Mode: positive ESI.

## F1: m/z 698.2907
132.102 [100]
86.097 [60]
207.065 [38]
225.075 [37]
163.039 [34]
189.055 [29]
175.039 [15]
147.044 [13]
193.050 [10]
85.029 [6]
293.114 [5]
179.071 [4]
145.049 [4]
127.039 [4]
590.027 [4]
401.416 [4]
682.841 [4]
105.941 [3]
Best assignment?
Ranked ion formulas (unconfirmed): C47H40NO5+ (84% of fragment height). Small ions: 132.102 C6H14NO2+, 86.097 C5H12N+, 85.029 C4H5O2+. Commonly read as 86.097 (leucine or isoleucine immonium), though other structures fit. RT = 117 s

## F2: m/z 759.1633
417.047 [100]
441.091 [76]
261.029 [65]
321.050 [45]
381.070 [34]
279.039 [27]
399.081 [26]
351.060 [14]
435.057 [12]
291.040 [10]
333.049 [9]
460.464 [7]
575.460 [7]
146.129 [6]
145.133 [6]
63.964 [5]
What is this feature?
Precursor loses C12H20O10 to 435.057. Small ions: 146.129 C6H16N3O+. RT = 113 s

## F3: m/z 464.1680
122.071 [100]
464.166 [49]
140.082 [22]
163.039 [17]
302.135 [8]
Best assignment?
Best ion formula, uncertain: C24H27NNaO7+. This ion alone may not settle the call. RT = 116 s

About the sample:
Species: Gardenia jasminoides
Mass spectrometer: Orbitrap Fusion
Run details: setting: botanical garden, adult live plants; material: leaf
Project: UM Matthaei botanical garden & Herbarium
Tags: Plant peptides
